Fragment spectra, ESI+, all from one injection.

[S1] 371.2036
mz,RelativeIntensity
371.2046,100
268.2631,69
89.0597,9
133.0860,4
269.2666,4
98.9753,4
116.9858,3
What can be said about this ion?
Ion formula probably C17H32NaO7+. This ion alone may not settle the call. It comes off at 342 s.

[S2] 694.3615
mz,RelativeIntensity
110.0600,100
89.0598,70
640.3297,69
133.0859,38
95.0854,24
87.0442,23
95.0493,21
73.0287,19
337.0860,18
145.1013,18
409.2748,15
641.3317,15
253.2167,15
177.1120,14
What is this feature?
Mass differences fit 3 H2O to 640.3297. Small ions: 145.1013 C11H13+, 110.0600 C6H8NO+, 95.0854 C7H11+, 95.0493 C6H7O+, 89.0598 C4H9O2+, 87.0442 C4H7O2+, 73.0287 C3H5O2+. Possible markers: 89.0598 (polyethylene glycol unit). It comes off at 281 s.

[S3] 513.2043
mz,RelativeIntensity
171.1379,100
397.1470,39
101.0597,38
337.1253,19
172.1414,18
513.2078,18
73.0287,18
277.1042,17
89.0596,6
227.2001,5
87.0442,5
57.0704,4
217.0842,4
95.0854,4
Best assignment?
Small ions: 171.1379 C10H19O2+, 101.0597 C5H9O2+, 89.0596 C4H9O2+, 73.0287 C3H5O2+. Candidate ion formulas, none certain: C27H33N2O6S+ (85% of fragment height). It comes off at 341 s.

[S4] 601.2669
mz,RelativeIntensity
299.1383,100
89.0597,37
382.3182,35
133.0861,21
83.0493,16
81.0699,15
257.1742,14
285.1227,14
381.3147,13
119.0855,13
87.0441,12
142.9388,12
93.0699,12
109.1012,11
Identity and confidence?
Likely formula C33H36N4O7 ([M+H]+, ion C33H37N4O7+). Likely class: Tetrapyrroles and derivatives. A better scan would help confirm this. (p = 0.84). It comes off at 291 s.
Peak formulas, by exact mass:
  m/z 81.0699 C6H9+
  m/z 83.0493 C5H7O+
  m/z 87.0441 C4H7O2+
  m/z 93.0699 C7H9+
  m/z 109.1012 C8H13+
  m/z 119.0855 C9H11+
  m/z 257.1742 C14H25O4+
  m/z 285.1227 C16H17N2O3+
  m/z 299.1383 C17H19N2O3+

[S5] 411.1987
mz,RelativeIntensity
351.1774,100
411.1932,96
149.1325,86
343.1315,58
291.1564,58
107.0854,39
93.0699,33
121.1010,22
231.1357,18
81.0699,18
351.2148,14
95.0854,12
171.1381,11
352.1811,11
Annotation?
Mass differences fit C2H4O2 to 351.1774, C6H12O6 to 231.1357. Small ions: 171.1381 C10H19O2+, 149.1325 C11H17+, 121.1010 C9H13+, 107.0854 C8H11+, 95.0854 C7H11+, 93.0699 C7H9+, 81.0699 C6H9+. It comes off at 318 s.

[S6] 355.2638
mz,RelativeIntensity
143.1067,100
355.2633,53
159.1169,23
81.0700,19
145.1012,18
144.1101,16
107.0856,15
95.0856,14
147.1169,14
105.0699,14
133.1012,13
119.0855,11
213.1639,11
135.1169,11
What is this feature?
Ion formula probably C24H35O2+. Possibly formed in the source. (p = 0.80). It comes off at 252 s.
Peak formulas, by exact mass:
  m/z 81.0700 C6H9+
  m/z 95.0856 C7H11+
  m/z 105.0699 C8H9+
  m/z 107.0856 C8H11+
  m/z 119.0855 C9H11+
  m/z 135.1169 C10H15+
  m/z 143.1067 C8H15O2+
  m/z 145.1012 C11H13+
  m/z 147.1169 C11H15+
  m/z 159.1169 C12H15+ (C12H20O2 lost)
  m/z 213.1639 C16H21+ (C8H14O2 lost)
  m/z 355.2633 C24H35O2+ (precursor)

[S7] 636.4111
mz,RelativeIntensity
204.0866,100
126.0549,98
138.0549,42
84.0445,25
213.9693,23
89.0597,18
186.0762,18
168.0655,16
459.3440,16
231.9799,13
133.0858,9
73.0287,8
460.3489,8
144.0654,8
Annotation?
Small ions: 168.0655 C8H10NO3+, 144.0654 C6H10NO3+, 138.0549 C7H8NO2+, 126.0549 C6H8NO2+, 89.0597 C4H9O2+, 84.0445 C4H6NO+, 73.0287 C3H5O2+. Possible markers: 89.0597 (polyethylene glycol unit), 84.0445 (glutamate or glutamine fragment). It comes off at 304 s.

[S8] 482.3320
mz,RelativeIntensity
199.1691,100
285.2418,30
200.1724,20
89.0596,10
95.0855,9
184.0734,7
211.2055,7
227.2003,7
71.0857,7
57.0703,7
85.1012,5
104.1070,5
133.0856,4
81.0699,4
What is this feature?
A weak lead: MGMG 14:0, C23H44O9, [M+NH4]+. (p = 0.50). It comes off at 350 s.
Peak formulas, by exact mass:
  m/z 57.0703 C4H9+
  m/z 71.0857 C5H11+
  m/z 85.1012 C6H13+
  m/z 89.0596 C4H9O2+
  m/z 95.0855 C7H11+
  m/z 199.1691 C12H23O2+
  m/z 211.2055 C14H27O+
  m/z 227.2003 C14H27O2+
  m/z 285.2418 C17H33O3+ (C6H15NO6 lost)

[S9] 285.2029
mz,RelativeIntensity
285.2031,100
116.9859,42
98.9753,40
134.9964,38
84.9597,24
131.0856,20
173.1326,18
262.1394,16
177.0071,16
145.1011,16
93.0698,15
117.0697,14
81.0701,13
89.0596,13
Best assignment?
Small ions: 89.0596 C4H9O2+, 81.0701 C6H9+. Possible markers: 89.0596 (polyethylene glycol unit). It comes off at 318 s.

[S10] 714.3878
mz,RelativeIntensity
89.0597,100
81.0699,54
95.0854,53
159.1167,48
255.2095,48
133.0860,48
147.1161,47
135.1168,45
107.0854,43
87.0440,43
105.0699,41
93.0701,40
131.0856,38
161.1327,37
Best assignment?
Small ions: 161.1327 C12H17+, 159.1167 C12H15+, 135.1168 C10H15+, 131.0856 C10H11+, 107.0854 C8H11+, 105.0699 C8H9+, 95.0854 C7H11+, 93.0701 C7H9+, 89.0597 C4H9O2+, 87.0440 C4H7O2+, 81.0699 C6H9+. Possible markers: 89.0597 (polyethylene glycol unit). It comes off at 291 s.

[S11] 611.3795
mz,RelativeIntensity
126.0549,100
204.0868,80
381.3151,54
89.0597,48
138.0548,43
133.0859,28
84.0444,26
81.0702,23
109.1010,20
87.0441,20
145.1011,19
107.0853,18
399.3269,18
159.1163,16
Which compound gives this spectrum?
Ion formula C33H55O10+; adduct and structure open. Likely class: Steroids and steroid derivatives. A better scan would help confirm this. (p = 0.90). It comes off at 279 s.
Peak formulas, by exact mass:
  m/z 81.0702 C6H9+
  m/z 87.0441 C4H7O2+
  m/z 89.0597 C4H9O2+
  m/z 107.0853 C8H11+
  m/z 109.1010 C8H13+
  m/z 145.1011 C11H13+
  m/z 159.1163 C12H15+
  m/z 381.3151 C27H41O+
  m/z 399.3269 C27H43O2+

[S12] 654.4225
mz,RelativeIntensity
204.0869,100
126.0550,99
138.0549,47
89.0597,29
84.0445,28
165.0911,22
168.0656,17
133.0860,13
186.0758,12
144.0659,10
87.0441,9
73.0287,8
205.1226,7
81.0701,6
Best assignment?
Likely formula C35H59NO10 ([M+H]+, ion C35H60NO10+). (p = 0.70). It comes off at 288 s.
Peak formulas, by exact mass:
  m/z 73.0287 C3H5O2+
  m/z 81.0701 C6H9+
  m/z 84.0445 C4H6NO+
  m/z 87.0441 C4H7O2+
  m/z 126.0550 C6H8NO2+
  m/z 138.0549 C7H8NO2+
  m/z 144.0659 C6H10NO3+
  m/z 165.0911 C10H13O2+
  m/z 168.0656 C8H10NO3+
  m/z 186.0758 C8H12NO4+
  m/z 204.0869 C8H14NO5+
  m/z 205.1226 C13H17O2+

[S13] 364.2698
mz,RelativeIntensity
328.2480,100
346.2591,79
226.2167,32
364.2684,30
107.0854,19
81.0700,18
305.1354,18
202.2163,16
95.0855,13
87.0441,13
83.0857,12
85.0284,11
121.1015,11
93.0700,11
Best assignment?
Likely formula C18H37NO6 ([M+H]+, ion C18H38NO6+). (p = 0.74). It comes off at 257 s.
Peak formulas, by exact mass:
  m/z 81.0700 C6H9+
  m/z 83.0857 C6H11+
  m/z 85.0284 C4H5O2+
  m/z 87.0441 C4H7O2+
  m/z 93.0700 C7H9+
  m/z 95.0855 C7H11+
  m/z 107.0854 C8H11+
  m/z 121.1015 C9H13+
  m/z 202.2163 C12H28NO+ (C6H10O5 lost)
  m/z 226.2167 C14H28NO+ (C4H10O5 lost)
  m/z 328.2480 C18H34NO4+ (2 H2O lost)
  m/z 346.2591 C18H36NO5+ (H2O lost)
  m/z 364.2684 C18H38NO6+ (precursor)

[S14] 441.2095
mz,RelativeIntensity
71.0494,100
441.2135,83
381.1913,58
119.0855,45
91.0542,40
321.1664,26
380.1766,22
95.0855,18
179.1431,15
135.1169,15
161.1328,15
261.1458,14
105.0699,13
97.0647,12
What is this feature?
Mass differences fit C6H12O6 to 261.1458. Small ions: 161.1328 C12H17+, 135.1169 C10H15+, 119.0855 C9H11+, 105.0699 C8H9+, 97.0647 C6H9O+, 95.0855 C7H11+, 91.0542 C7H7+, 71.0494 C4H7O+. Possible markers: 91.0542 (benzyl or tropylium). It comes off at 267 s.

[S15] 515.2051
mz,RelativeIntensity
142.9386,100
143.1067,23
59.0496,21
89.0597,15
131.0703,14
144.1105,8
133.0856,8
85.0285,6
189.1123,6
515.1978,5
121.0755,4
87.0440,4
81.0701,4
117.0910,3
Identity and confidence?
Small ions: 143.1067 C8H15O2+, 131.0703 C6H11O3+, 89.0597 C4H9O2+, 85.0285 C4H5O2+, 59.0496 C3H7O+. It comes off at 267 s.

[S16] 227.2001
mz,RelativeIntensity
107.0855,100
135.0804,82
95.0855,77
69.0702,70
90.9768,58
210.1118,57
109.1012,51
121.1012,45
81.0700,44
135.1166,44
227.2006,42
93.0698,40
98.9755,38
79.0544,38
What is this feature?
Small ions: 109.1012 C8H13+, 95.0855 C7H11+, 81.0700 C6H9+, 69.0702 C5H9+. It comes off at 325 s.

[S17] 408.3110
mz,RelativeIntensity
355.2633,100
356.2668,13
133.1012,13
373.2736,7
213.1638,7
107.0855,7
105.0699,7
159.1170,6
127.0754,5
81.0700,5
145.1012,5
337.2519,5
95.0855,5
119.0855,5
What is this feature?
[M+NH4]+ of C24H38O4; a weak lead is 7alpha-hydroxy-3-oxo-5beta-cholan-24-oate, CC(CCC(=O)O)C1CCC2C3C(O)CC4CC(=O)CCC4(C)C3CCC12C or something close to it. (p = 0.67). It comes off at 255 s.
Peak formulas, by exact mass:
  m/z 81.0700 C6H9+
  m/z 95.0855 C7H11+
  m/z 105.0699 C8H9+
  m/z 107.0855 C8H11+
  m/z 119.0855 C9H11+
  m/z 127.0754 C7H11O2+
  m/z 145.1012 C11H13+
  m/z 159.1170 C12H15+
  m/z 213.1638 C16H21+ (C8H21NO4 lost)
  m/z 337.2519 C24H33O+ (H9NO3 lost)
  m/z 355.2633 C24H35O2+ (2 H2O + NH3 lost)
  m/z 373.2736 C24H37O3+ (H2O + NH3 lost)
Possible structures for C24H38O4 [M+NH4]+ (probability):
  Apocholic acid, CC(CCC(=O)O)C1CCC2=C3CCC4CC(O)CCC4(C)C3CC(O)C21C (0.30)
  7alpha-hydroxy-3-oxo-5beta-cholan-24-oate, CC(CCC(=O)O)C1CCC2C3C(O)CC4CC(=O)CCC4(C)C3CCC12C (0.12)
  something else (0.58)

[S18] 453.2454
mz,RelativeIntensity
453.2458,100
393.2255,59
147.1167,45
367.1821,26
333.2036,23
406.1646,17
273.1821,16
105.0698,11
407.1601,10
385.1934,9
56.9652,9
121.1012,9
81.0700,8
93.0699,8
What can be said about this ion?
Ion formula probably C22H38NaO8+. This ion alone may not settle the call. (p = 0.77). It comes off at 324 s.
Peak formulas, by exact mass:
  m/z 81.0700 C6H9+
  m/z 93.0699 C7H9+
  m/z 105.0698 C8H9+
  m/z 121.1012 C9H13+
  m/z 147.1167 C11H15+
  m/z 273.1821 C16H26NaO2+ (C6H12O6 lost)
  m/z 333.2036 C18H30NaO4+ (C4H8O4 lost)
  m/z 393.2255 C20H34NaO6+ (C2H4O2 lost)
  m/z 453.2458 C22H38NaO8+ (precursor)

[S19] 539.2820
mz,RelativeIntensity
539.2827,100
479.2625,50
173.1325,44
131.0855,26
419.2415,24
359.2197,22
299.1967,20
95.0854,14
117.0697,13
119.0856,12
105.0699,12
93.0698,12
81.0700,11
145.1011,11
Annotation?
Likely formula C26H44O10 ([M+Na]+, ion C26H44NaO10+). (p = 0.77). It comes off at 337 s.
Peak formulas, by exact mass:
  m/z 81.0700 C6H9+
  m/z 93.0698 C7H9+
  m/z 95.0854 C7H11+
  m/z 105.0699 C8H9+
  m/z 117.0697 C9H9+
  m/z 119.0856 C9H11+
  m/z 131.0855 C10H11+
  m/z 145.1011 C11H13+
  m/z 173.1325 C13H17+
  m/z 359.2197 C20H32NaO4+ (C6H12O6 lost)
  m/z 479.2625 C24H40NaO8+ (C2H4O2 lost)
  m/z 539.2827 C26H44NaO10+ (precursor)

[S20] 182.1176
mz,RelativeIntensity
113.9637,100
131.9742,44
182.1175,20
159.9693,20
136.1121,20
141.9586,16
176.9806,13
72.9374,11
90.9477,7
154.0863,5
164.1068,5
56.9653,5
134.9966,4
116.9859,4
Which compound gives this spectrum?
Ion formula probably C10H16NO2+. This ion alone may not settle the call. Much of the strong signal is not assigned to this ion. It comes off at 261 s.

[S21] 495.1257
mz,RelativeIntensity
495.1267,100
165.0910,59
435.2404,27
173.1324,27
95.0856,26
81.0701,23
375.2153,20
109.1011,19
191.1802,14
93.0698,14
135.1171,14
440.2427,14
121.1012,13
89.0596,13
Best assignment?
Small ions: 173.1324 C13H17+, 135.1171 C10H15+, 121.1012 C9H13+, 109.1011 C8H13+, 95.0856 C7H11+, 93.0698 C7H9+, 89.0596 C4H9O2+, 81.0701 C6H9+. Possible markers: 89.0596 (polyethylene glycol unit). It comes off at 317 s.

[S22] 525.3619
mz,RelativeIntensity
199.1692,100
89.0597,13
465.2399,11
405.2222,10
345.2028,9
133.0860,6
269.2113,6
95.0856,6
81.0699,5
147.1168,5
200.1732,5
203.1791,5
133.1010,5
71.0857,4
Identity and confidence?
[M+H]+ of C26H52O10; a weak lead is CCCCCCCCCC(=O)OCCOCCOCCOCCOCCOCCOCCOCCO or something close to it. (p = 0.50). It comes off at 354 s.
Peak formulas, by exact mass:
  m/z 71.0857 C5H11+
  m/z 81.0699 C6H9+
  m/z 89.0597 C4H9O2+
  m/z 95.0856 C7H11+
  m/z 147.1168 C11H15+
  m/z 199.1692 C12H23O2+
  m/z 203.1791 C15H23+
  m/z 269.2113 C16H29O3+
Possible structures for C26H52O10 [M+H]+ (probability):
  CCCCCCCCCC(=O)OCCOCCOCCOCCOCCOCCOCCOCCO (0.40)
  something else (0.60)

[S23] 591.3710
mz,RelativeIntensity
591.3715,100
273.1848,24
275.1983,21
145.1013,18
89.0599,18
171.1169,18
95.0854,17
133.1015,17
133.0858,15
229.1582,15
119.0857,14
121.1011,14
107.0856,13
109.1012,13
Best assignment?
Small ions: 171.1169 C13H15+, 145.1013 C11H13+, 121.1011 C9H13+, 119.0857 C9H11+, 109.1012 C8H13+, 107.0856 C8H11+, 95.0854 C7H11+, 89.0599 C4H9O2+. Possible markers: 89.0599 (polyethylene glycol unit). It comes off at 330 s.

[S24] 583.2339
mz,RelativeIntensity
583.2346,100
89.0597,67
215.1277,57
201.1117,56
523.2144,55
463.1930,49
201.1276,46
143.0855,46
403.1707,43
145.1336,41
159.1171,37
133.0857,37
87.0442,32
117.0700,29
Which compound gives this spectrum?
Ion formula probably C26H40NaO13+. A better scan would help confirm this. (p = 0.67). It comes off at 287 s.
Peak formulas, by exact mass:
  m/z 87.0442 C4H7O2+
  m/z 89.0597 C4H9O2+
  m/z 117.0700 C9H9+
  m/z 143.0855 C11H11+
  m/z 159.1171 C12H15+
  m/z 201.1117 C10H17O4+
  m/z 201.1276 C14H17O+
  m/z 215.1277 C11H19O4+
  m/z 463.1930 C22H32NaO9+ (C4H8O4 lost)
  m/z 523.2144 C24H36NaO11+ (C2H4O2 lost)
  m/z 583.2346 C26H40NaO13+ (precursor)

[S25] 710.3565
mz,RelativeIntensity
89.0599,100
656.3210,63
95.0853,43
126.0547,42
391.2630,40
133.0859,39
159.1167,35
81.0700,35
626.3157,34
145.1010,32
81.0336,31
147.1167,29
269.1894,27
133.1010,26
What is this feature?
Small ions: 159.1167 C12H15+, 147.1167 C11H15+, 145.1010 C11H13+, 126.0547 C6H8NO2+, 95.0853 C7H11+, 89.0599 C4H9O2+, 81.0700 C6H9+, 81.0336 C5H5O+. Possible markers: 89.0599 (polyethylene glycol unit). It comes off at 271 s.

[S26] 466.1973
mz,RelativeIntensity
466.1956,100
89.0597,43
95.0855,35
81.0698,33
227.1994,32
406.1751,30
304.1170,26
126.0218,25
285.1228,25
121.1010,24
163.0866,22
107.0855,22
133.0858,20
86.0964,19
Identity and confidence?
Ion formula probably C25H28N3O6+. A better scan would help confirm this. (p = 0.70). It comes off at 263 s.
Peak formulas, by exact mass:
  m/z 81.0698 C6H9+
  m/z 86.0964 C5H12N+
  m/z 95.0855 C7H11+
  m/z 107.0855 C8H11+
  m/z 121.1010 C9H13+
  m/z 163.0866 C9H11N2O+
  m/z 285.1228 C16H17N2O3+ (C9H11NO3 lost)
  m/z 304.1170 C16H18NO5+ (C9H10N2O lost)
  m/z 406.1751 C23H24N3O4+ (C2H4O2 lost)
  m/z 466.1956 C25H28N3O6+ (precursor)

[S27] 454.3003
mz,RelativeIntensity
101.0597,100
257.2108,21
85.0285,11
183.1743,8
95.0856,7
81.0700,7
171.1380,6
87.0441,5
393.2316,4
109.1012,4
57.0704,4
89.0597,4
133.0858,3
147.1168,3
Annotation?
Candidate ion formulas, none certain: C21H44NO9+ (90% of fragment height). The first would be C21H40O9 as [M+NH4]+. Assuming C21H44NO9+: main product ions: 257.2108 C15H29O3+, 183.1743 C12H23O+, 171.1380 C10H19O2+, 109.1012 C8H13+, 101.0597 C5H9O2+, 95.0856 C7H11+, 87.0441 C4H7O2+, 85.0285 C4H5O2+, 81.0700 C6H9+, 57.0704 C4H9+. It comes off at 319 s.

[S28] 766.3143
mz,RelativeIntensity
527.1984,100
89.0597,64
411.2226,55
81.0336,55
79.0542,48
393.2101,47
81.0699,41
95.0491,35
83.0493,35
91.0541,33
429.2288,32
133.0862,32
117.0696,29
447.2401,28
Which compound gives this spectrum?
Small ions: 117.0696 C9H9+, 95.0491 C6H7O+, 91.0541 C7H7+, 89.0597 C4H9O2+, 83.0493 C5H7O+, 81.0699 C6H9+, 81.0336 C5H5O+, 79.0542 C6H7+. Possible markers: 91.0541 (benzyl or tropylium), 89.0597 (polyethylene glycol unit). It comes off at 254 s.

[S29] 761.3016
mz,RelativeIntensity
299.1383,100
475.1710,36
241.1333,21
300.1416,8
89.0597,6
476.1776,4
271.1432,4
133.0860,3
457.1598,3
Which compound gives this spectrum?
Likely formula C39H44N4O12 ([M+H]+, ion C39H45N4O12+). Likely class: Tetrapyrroles and derivatives. (p = 0.93). It comes off at 311 s.
Peak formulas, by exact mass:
  m/z 89.0597 C4H9O2+
  m/z 241.1333 C15H17N2O+
  m/z 299.1383 C17H19N2O3+
  m/z 475.1710 C23H27N2O9+
  m/z 476.1776 C20H30NO12+
Possible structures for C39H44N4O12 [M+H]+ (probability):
  Bilirubin glucuronide, C=CC1=C(C)C(=Cc2[nH]c(Cc3[nH]c(C=C4NC(=O)C(C)=C4C=C)c(C)c3CCC(=O)O)c(CCC(=O)OC3OC(C(=O)O)C(O)C(O)C3O)c2C)NC1=O (0.25)
  mono(glucosyluronic acid)bilirubin, C=CC1=C(C)C(=Cc2[nH]c(Cc3[nH]c(C=C4NC(=O)C(C)=C4C=C)c(C)c3CCC(=O)OC3OC(C(=O)O)C(O)C(O)C3O)c(CCC(=O)O)c2C)NC1=O (0.21)
  C=CC1=C(C)C(=Cc2[nH]c(Cc3[nH]c(C=C4NC(=O)C(C)=C4C=C)c(C)c3CCC(=O)O)c(CCC(=O)OC3C(O)OC(C(=O)O)C(O)C3O)c2C)NC1=O (0.06)
  something else (0.48)

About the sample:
Source: Homo sapiens
Acquired on: Q Exactive
Study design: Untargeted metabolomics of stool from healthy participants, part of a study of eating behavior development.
Extract: ethanol-water (9:1)
Material: stool
Method: C18 RP-UHPLC, Q Exactive, positive mode
Clinical group: healthy
Dataset: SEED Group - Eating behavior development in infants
Tags: Metabolomics
MassIVE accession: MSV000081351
